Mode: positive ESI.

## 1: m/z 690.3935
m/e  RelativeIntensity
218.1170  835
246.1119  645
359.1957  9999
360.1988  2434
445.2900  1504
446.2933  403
Ion formula probably C36H56N3O10+. This ion alone may not settle the call. (p = 0.68). Observed at 8.8 min.
Peak formulas, by exact mass: 218.1170 = C13H16NO2+; 246.1119 = C14H16NO3+; 359.1957 = C20H27N2O4+; 445.2900 = C22H41N2O7+

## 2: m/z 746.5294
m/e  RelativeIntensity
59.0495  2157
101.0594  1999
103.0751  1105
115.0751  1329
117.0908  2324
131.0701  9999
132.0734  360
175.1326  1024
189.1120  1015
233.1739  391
C36H76NO14+; most likely C36H72O14 as [M+NH4]+. No structure assigned. (p = 0.72). Observed at 8.7 min.
Peak formulas, by exact mass: 59.0495 = C3H7O+; 101.0594 = C5H9O2+; 103.0751 = C5H11O2+; 115.0751 = C6H11O2+; 117.0908 = C6H13O2+; 131.0701 = C6H11O3+; 175.1326 = C9H19O3+; 189.1120 = C9H17O4+
Ranked candidates for C36H72O14 [M+NH4]+: CC(O)COC(C)COC(C)COC(C)COC(C)COC(C)COC(C)COC(C)COC(C)COC(C)COC(C)COC(C)C(=O)O (in silico): 10%; CC(O)COC(C)COC(C)COC(C)COC(C)COC(C)COC(C)COC(C)COC(C)COC(C)COC(C)COCCC(=O)O: 5%; none of these: 85%

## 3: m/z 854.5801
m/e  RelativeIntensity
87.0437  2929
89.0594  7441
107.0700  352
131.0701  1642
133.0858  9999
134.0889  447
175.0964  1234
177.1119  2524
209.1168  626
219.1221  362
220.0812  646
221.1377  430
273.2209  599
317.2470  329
Tentatively CCCCCCCCCc1ccc(OCCOCCOCCOCCOCCOCCOCCOCCOCCOCCOCCOCCOCCOCCO)cc1 or a related isomer (C43H80O15, [M+NH4]+). (p = 0.52). Observed at 8.9 min.
Peak formulas, by exact mass: 87.0437 = C4H7O2+; 89.0594 = C4H9O2+; 131.0701 = C6H11O3+; 175.0964 = C8H15O4+; 177.1119 = C8H17O4+; 209.1168 = C12H17O3+; 220.0812 = C8H14NO6+; 221.1377 = C10H21O5+; 273.2209 = C19H29O+
Ranked candidates for C43H80O15 [M+NH4]+: CCCCCCCCCc1ccc(OCCOCCOCCOCCOCCOCCOCCOCCOCCOCCOCCOCCOCCOCCO)cc1: 33%; CCC(C)CCC(CC)c1ccc(OCCOCCOCCOCCOCCOCCOCCOCCOCCOCCOCCOCCOCCOCCO)cc1: 6%; CCCCCCC(C)(C)c1ccc(OCCOCCOCCOCCOCCOCCOCCOCCOCCOCCOCCOCCOCCOCCO)cc1: 4%; none of these: 57%

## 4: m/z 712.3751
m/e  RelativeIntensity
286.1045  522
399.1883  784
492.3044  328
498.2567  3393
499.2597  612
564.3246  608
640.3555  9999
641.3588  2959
Ion formula probably C36H55N3NaO10+. This scan alone may not settle the call. (p = 0.74). Observed at 8.9 min.
Peak formulas, by exact mass: 286.1045 = C14H17NNaO4+; 399.1883 = C20H28N2NaO5+

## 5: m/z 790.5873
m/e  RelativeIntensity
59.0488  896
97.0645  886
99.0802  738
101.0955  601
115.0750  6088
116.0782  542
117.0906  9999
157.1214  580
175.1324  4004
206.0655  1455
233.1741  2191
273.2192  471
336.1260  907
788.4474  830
[M+NH4]+ of C39H80O14, probably CC(O)COC(C)COC(C)COC(C)COC(C)COC(C)COC(C)COC(C)COC(C)COC(C)COC(C)COC(C)COC(C)CO. (p = 0.72). Observed at 9.0 min.
Peak formulas, by exact mass: 59.0488 = C3H7O+; 97.0645 = C6H9O+; 99.0802 = C6H11O+; 101.0955 = C6H13O+; 115.0750 = C6H11O2+; 117.0906 = C6H13O2+; 157.1214 = C9H17O2+; 175.1324 = C9H19O3+; 206.0655 = C7H12NO6+; 233.1741 = C12H25O4+
Ranked candidates for C39H80O14 [M+NH4]+: CC(O)COC(C)COC(C)COC(C)COC(C)COC(C)COC(C)COC(C)COC(C)COC(C)COC(C)COC(C)COC(C)CO: 72%; none of these: 28%

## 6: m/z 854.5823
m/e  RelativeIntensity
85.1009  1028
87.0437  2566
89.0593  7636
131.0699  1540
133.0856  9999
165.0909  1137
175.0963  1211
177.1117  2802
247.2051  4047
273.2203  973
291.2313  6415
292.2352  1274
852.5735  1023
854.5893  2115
Tentatively CCCCCCCCCc1ccc(OCCOCCOCCOCCOCCOCCOCCOCCOCCOCCOCCOCCOCCOCCO)cc1 or a related isomer (C43H80O15, [M+NH4]+). (p = 0.51). Observed at 9.2 min.
Peak formulas, by exact mass: 85.1009 = C6H13+; 87.0437 = C4H7O2+; 89.0593 = C4H9O2+; 131.0699 = C6H11O3+; 165.0909 = C10H13O2+; 175.0963 = C8H15O4+; 177.1117 = C8H17O4+; 247.2051 = C17H27O+; 273.2203 = C19H29O+; 291.2313 = C19H31O2+; 854.5893 = C43H84NO15+ (precursor)
Ranked candidates for C43H80O15 [M+NH4]+: CCCCCCCCCc1ccc(OCCOCCOCCOCCOCCOCCOCCOCCOCCOCCOCCOCCOCCOCCO)cc1: 41%; CCCCCCC(C)(C)c1ccc(OCCOCCOCCOCCOCCOCCOCCOCCOCCOCCOCCOCCOCCOCCO)cc1: 19%; none of these: 40%

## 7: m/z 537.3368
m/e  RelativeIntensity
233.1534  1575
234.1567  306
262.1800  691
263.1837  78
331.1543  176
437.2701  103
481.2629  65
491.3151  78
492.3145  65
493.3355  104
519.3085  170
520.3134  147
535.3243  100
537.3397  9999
C28H50NaO8+; most likely C28H50O8 as [M+Na]+. No structure assigned. Likely class: Benzene and substituted derivatives. This scan alone may not settle the call. (p = 0.93). Observed at 9.1 min.
Peak formulas, by exact mass: 233.1534 = C15H21O2+; 537.3397 = C28H50NaO8+ (precursor)
Ranked candidates for C28H50O8 [M+Na]+: CC(C)(C)CC(C)(C)c1ccc(OCCOCCOCCOCCOCCOCCOCCO)cc1: 43%; none of these: 57%

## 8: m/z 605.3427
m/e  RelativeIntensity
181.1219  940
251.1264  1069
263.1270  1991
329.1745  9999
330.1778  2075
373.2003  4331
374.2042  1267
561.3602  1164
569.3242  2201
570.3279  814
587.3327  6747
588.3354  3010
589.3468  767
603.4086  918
Ion formula probably C32H49N2O9+. (p = 0.61). Observed at 8.8 min.
Peak formulas, by exact mass: 181.1219 = C11H17O2+; 251.1264 = C14H19O4+; 263.1270 = C15H19O4+; 329.1745 = C20H25O4+; 373.2003 = C22H29O5+; 587.3327 = C32H47N2O8+ (H2O lost)

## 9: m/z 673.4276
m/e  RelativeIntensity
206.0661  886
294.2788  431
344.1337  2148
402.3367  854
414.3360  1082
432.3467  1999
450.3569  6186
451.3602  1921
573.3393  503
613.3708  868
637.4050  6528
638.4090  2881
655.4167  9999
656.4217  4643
Losses from the precursor: H2O to 655.4167, 2 H2O to 637.4050. Observed at 8.7 min.

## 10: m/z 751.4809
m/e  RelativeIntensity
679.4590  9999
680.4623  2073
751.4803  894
Ion formula probably C36H72NaO14+. This ion alone may not settle the call. (p = 0.81). Observed at 8.7 min.

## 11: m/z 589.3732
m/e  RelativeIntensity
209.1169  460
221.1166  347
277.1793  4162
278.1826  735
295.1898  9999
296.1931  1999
Ion formula probably C34H53O8+. (p = 0.84). Observed at 8.6 min.
Peak formulas, by exact mass: 209.1169 = C12H17O3+; 277.1793 = C17H25O3+; 295.1898 = C17H27O4+

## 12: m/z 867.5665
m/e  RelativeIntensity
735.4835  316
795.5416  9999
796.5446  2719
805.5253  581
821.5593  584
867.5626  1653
Ion formula probably C44H83O16+. This ion alone may not settle the call. (p = 0.63). Observed at 9.0 min.
Peak formulas, by exact mass: 795.5416 = C41H79O14+ (C3H4O2 lost); 805.5253 = C42H77O14+ (C2H6O2 lost); 821.5593 = C43H81O14+ (CH2O2 lost); 867.5626 = C44H83O16+ (precursor)

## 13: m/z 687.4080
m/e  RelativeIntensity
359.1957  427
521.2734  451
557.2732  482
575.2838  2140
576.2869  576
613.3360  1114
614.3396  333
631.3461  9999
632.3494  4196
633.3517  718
Losses from the precursor: C4H8 to 631.3461. Ranked ion formulas (unconfirmed): C37H60NaO10+, score 0.14. Observed at 8.8 min.

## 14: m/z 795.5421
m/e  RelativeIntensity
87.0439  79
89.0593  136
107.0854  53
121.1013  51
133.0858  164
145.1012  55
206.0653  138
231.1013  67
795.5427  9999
Tentatively CC(O)COC(C)COC(C)COC(C)COC(C)COC(C)COC(C)COC(C)COC(C)COC(C)COC(C)COC(C)COC(C)CO (C39H80O14, [M+Na]+). This ion alone may not settle the call. (p = 0.50). Observed at 8.9 min.
Peak formulas, by exact mass: 87.0439 = C4H7O2+; 89.0593 = C4H9O2+; 107.0854 = C8H11+; 121.1013 = C9H13+; 145.1012 = C11H13+; 231.1013 = C14H15O3+; 795.5427 = C39H80NaO14+ (precursor)

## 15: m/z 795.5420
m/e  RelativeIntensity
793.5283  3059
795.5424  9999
Composition C39H80NaO14+; not identified further. This ion alone may not settle the call. Observed at 9.0 min.

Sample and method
Source: Ostreopsis
Mass spectrometer: LTQ Orbitrap Elite
Extract: PPL solid phase extraction at pH 8
Method: HCD 25 fragmentation
Material: culture supernatant
Dataset: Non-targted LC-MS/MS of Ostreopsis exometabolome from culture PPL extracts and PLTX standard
